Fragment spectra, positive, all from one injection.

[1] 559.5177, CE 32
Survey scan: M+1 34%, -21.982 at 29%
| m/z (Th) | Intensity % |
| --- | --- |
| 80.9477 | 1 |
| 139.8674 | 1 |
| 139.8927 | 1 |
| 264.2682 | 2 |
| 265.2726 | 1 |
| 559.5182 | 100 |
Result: Composition C34H68N2NaO2+; not identified further. Another ion of the same compound would help confirm this. Observed at 1130 s.

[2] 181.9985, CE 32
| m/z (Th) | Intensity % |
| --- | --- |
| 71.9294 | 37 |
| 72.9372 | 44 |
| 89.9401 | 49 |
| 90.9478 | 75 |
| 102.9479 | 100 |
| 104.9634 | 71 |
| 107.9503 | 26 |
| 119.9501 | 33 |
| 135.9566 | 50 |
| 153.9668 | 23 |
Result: Reads as inorganic or metal-containing ion. Estimated probability 0.80. The spectrum may be mixed. Observed at 1128 s.

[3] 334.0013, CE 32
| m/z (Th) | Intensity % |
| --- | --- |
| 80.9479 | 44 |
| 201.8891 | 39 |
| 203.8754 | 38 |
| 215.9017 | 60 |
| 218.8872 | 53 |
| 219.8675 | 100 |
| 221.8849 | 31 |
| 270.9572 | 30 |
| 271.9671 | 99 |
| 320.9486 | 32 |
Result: Reads as inorganic or metal-containing ion. Estimated probability 0.80. Observed at 1135 s.

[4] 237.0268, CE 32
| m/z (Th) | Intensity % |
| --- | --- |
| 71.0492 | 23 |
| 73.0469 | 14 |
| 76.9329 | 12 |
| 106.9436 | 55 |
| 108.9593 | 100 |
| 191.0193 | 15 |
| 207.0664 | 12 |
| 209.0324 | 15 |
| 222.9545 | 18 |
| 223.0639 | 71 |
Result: By mass alone: 71.0492 C4H7O+. Formula: undetermined. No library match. The spectrum may be mixed. Observed at 1125 s.

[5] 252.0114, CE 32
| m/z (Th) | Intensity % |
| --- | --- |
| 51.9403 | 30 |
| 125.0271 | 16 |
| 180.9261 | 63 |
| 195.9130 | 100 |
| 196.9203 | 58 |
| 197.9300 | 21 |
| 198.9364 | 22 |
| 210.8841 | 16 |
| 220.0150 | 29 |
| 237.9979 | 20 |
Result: Reads as inorganic or metal-containing ion. Estimated probability 0.80. Observed at 1133 s.

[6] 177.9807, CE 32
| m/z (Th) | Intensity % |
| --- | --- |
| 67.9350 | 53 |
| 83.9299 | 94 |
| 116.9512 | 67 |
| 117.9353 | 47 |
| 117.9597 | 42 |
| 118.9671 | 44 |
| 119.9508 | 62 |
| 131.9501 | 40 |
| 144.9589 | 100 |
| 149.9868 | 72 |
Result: Reads as inorganic or metal-containing ion. Estimated probability 0.80. The spectrum may be mixed. Observed at 1129 s.

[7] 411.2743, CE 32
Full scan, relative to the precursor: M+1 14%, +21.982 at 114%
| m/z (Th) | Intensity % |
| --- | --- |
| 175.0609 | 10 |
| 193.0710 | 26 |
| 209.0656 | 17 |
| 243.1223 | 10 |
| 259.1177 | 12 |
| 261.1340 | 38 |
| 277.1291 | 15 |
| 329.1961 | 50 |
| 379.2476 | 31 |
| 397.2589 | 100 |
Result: Losses from the precursor: CH4O to 379.2476. Tentative formulas, best first: C23H39O6+ 0.75. The first would be C23H38O6 as [M+H]+. Assuming C23H39O6+: peaks explained: 397.2589 C22H37O6+, 379.2476 C22H35O5+, 329.1961 C17H29O6+, 261.1340 C12H21O6+, 259.1177 C12H19O6+, 243.1223 C12H19O5+, 193.0710 C7H13O6+, 175.0609 C7H11O5+. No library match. Observed at 1123 s.

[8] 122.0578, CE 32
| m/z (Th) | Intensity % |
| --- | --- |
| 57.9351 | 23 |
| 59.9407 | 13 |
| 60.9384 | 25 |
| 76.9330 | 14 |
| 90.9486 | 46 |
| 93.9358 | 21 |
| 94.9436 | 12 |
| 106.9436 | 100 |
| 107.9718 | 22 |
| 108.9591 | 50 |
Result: Reads as inorganic or metal-containing ion. Estimated probability 0.80. The spectrum may be mixed. Observed at 1121 s.

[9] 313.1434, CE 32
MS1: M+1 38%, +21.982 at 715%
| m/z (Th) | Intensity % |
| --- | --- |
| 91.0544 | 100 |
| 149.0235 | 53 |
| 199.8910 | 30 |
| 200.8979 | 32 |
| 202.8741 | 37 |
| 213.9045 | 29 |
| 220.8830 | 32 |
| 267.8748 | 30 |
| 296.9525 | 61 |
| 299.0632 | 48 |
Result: [M+H]+ of C19H20O4; a weak lead is Benzyl butyl phthalate, CCCCOC(=O)c1ccccc1C(=O)OCc1ccccc1 or something close to it. Some main peaks are unassigned, so the spectrum may be mixed. Observed at 1128 s.

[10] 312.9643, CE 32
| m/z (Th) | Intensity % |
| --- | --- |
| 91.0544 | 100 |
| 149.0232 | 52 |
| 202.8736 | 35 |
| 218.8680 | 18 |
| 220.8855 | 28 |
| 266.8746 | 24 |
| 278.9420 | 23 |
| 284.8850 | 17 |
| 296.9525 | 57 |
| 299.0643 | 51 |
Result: By mass alone: 91.0544 C7H7+. Formula: undetermined. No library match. The spectrum may be mixed. Observed at 1133 s.

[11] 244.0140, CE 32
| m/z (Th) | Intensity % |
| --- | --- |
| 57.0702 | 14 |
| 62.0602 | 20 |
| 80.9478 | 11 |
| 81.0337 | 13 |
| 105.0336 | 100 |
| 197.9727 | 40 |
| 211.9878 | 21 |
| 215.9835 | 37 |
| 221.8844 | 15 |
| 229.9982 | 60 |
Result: Losses from the precursor: C2H4 to 215.9835, C2H6O to 197.9727. By mass alone: 81.0337 C5H5O+, 62.0602 C2H8NO+. Formula: undetermined. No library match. The spectrum may be mixed. Observed at 1128 s.

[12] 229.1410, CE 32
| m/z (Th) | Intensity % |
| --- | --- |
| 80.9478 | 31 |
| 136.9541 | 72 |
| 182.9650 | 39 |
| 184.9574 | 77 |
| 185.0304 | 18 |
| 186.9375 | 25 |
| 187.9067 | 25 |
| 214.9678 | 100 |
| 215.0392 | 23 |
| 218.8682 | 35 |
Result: Reads as inorganic or metal-containing ion. Estimated probability 0.80. The spectrum may be mixed. Observed at 1136 s.

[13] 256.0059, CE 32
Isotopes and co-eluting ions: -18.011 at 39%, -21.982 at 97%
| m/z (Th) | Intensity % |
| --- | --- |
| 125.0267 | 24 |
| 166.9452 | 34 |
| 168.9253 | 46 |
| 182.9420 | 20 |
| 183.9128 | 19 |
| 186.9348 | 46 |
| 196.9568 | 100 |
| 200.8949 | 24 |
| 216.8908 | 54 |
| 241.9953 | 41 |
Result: Reads as inorganic or metal-containing ion. Estimated probability 0.80. Observed at 1124 s.

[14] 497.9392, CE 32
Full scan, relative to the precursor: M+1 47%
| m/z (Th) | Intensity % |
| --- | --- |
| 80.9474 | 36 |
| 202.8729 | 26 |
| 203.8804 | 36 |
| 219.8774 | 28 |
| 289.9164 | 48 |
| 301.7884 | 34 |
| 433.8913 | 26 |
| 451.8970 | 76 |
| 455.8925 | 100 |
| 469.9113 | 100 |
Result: Reads as inorganic or metal-containing ion. Estimated probability 0.80. Observed at 1130 s.

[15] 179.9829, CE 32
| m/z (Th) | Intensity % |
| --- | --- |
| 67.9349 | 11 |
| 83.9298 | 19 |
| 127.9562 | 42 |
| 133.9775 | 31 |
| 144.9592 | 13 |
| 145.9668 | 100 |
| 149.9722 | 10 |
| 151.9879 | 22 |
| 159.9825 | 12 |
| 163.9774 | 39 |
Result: Reads as inorganic or metal-containing ion. Estimated probability 0.80. The spectrum may be mixed. Observed at 1121 s.

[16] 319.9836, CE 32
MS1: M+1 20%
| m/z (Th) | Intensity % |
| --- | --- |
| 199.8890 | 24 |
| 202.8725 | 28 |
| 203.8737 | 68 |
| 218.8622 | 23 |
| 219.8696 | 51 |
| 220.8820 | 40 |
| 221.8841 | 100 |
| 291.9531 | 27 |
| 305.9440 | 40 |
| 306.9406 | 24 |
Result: Reads as inorganic or metal-containing ion. Estimated probability 0.80. Observed at 1135 s.

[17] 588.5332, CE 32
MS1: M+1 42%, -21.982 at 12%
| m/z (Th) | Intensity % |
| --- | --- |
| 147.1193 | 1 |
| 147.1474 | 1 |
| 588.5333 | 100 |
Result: Composition C36H71NNaO3+; not identified further. Another ion of the same compound would help confirm this. Observed at 1134 s.

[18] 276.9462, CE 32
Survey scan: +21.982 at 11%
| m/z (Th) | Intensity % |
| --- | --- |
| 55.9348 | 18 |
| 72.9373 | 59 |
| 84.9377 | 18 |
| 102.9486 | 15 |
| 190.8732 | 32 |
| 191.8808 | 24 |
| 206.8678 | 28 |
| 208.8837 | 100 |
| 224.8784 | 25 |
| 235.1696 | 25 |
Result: Reads as inorganic or metal-containing ion. Estimated probability 0.80. Observed at 1120 s.

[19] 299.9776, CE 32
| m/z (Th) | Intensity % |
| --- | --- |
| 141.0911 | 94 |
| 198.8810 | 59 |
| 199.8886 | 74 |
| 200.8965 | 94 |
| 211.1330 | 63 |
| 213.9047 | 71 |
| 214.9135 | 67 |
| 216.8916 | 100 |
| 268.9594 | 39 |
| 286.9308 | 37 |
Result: Reads as inorganic or metal-containing ion. Estimated probability 0.80. The spectrum may be mixed. Observed at 1124 s.

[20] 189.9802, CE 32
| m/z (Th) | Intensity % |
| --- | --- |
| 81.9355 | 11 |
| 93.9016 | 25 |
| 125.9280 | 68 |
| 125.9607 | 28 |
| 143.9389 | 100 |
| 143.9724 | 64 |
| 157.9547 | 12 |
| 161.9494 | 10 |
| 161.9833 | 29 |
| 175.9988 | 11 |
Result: Reads as inorganic or metal-containing ion. Estimated probability 0.80. The spectrum may be mixed. Observed at 1122 s.

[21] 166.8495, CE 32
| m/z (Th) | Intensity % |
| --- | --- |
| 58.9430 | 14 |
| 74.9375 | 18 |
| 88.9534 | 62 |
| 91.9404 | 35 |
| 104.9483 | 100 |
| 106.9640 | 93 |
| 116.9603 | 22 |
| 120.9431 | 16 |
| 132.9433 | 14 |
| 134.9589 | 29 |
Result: Reads as inorganic or metal-containing ion. Estimated probability 0.80. The spectrum may be mixed. Observed at 1129 s.

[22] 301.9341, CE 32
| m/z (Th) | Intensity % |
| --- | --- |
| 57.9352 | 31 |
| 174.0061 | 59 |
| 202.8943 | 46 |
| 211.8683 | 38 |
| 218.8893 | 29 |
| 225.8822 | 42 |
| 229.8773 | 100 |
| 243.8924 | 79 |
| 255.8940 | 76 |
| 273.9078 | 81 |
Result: Reads as inorganic or metal-containing ion. Estimated probability 0.80. The spectrum may be mixed. Observed at 1120 s.

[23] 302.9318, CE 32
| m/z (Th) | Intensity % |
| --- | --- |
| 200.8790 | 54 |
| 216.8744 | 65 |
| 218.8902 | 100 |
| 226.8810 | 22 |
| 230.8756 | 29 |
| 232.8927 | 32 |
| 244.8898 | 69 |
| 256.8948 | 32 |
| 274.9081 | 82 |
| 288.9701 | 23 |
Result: Reads as inorganic or metal-containing ion. Estimated probability 0.80. The spectrum may be mixed. Observed at 1129 s.

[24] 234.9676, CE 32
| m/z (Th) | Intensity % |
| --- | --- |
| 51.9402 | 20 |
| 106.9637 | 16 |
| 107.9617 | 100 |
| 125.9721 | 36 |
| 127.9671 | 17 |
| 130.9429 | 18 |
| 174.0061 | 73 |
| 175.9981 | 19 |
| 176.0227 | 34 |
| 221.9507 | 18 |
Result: Reads as inorganic or metal-containing ion. Estimated probability 0.80. Observed at 1134 s.

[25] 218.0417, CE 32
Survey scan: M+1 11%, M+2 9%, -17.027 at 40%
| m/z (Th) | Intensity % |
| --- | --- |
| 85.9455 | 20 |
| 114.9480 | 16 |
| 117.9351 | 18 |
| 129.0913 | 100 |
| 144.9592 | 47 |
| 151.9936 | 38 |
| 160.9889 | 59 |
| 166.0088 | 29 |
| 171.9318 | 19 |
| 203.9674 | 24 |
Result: Reads as inorganic or metal-containing ion. Estimated probability 0.80. Observed at 1129 s.

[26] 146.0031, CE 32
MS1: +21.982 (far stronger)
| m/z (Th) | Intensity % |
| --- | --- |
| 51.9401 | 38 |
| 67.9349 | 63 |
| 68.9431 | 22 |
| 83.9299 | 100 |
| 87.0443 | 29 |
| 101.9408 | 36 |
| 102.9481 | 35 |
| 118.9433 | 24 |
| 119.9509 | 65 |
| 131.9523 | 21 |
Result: Reads as inorganic or metal-containing ion. Estimated probability 0.80. Observed at 1135 s.

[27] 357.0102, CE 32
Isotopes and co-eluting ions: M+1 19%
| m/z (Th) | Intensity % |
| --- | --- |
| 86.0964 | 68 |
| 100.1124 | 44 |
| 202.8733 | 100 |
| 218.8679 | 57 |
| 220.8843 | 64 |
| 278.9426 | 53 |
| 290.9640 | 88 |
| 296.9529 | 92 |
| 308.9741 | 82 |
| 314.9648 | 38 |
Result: Reads as inorganic or metal-containing ion. Estimated probability 0.80. Observed at 1134 s.

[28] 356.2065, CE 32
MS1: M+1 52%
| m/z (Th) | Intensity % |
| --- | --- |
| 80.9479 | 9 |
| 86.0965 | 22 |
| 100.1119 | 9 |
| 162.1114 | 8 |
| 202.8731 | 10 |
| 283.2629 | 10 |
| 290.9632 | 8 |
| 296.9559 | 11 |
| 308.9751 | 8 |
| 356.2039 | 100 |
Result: By mass alone: 100.1119 C6H14N+, 86.0965 C5H12N+. Formula: undetermined. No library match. Observed at 1135 s.

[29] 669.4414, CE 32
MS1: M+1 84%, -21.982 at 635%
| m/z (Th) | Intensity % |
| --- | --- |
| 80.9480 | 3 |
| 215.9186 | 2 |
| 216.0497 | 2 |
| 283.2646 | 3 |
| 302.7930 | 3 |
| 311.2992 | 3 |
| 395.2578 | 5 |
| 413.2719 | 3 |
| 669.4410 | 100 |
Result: Composition C42H63NaO3P+; not identified further. Another ion of the same compound would help confirm this. Observed at 1135 s.

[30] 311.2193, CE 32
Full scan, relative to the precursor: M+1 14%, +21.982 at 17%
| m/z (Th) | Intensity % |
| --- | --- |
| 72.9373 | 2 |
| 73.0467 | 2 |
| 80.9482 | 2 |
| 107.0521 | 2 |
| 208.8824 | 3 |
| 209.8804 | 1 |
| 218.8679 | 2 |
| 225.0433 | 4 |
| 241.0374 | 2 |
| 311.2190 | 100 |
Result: Probably not a sample metabolite as such: magnesium adduct ion, MgC18H32ONa+. This scan alone may not settle the call. Estimated probability 0.95. Observed at 1121 s.

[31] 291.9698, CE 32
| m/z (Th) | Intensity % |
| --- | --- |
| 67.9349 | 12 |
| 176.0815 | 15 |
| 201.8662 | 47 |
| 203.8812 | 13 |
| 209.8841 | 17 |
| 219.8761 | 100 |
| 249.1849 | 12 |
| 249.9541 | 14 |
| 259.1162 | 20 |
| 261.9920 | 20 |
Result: Reads as inorganic or metal-containing ion. Estimated probability 0.80. Observed at 1136 s.

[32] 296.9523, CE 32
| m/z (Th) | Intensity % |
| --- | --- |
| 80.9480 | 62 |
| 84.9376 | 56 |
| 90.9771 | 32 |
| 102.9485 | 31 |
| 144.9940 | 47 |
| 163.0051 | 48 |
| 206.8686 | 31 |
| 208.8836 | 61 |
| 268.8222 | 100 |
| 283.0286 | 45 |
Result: Reads as inorganic or metal-containing ion. Estimated probability 0.80. The spectrum may be mixed. Observed at 1137 s.

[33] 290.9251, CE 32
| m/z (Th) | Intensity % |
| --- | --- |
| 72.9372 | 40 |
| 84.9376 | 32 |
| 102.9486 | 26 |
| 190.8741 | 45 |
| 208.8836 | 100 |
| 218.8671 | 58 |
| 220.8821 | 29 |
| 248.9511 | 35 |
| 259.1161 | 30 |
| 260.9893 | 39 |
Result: Reads as inorganic or metal-containing ion. Estimated probability 0.80. The spectrum may be mixed. Observed at 1136 s.

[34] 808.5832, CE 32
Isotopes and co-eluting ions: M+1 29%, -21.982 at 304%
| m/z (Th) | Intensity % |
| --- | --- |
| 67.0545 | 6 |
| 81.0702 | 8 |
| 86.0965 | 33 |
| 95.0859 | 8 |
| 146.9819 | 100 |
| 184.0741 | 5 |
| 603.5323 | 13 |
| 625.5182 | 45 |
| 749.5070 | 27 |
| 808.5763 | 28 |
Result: Ion C44H84NNaO8P+, likely [M+Na]+ of C44H84NO8P; structure open. Estimated probability 0.72. Observed at 1130 s.
Annotated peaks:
- 808.5763 precursor
- 603.5323 C37H72NaO4+
- 146.9819 C2H5NaO4P+
- 95.0859 C7H11+
- 86.0965 C5H12N+
- 81.0702 C6H9+
- 67.0545 C5H7+

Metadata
Organism or sample type: Homo sapiens
MS platform: Thermo Q Exactive HF-X Orbitrap
Study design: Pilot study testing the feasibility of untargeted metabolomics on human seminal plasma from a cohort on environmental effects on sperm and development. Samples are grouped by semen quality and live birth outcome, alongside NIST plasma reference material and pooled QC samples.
Birth outcome: Not-live birth
Clinical group: low semen quality
Material: seminal plasma
Run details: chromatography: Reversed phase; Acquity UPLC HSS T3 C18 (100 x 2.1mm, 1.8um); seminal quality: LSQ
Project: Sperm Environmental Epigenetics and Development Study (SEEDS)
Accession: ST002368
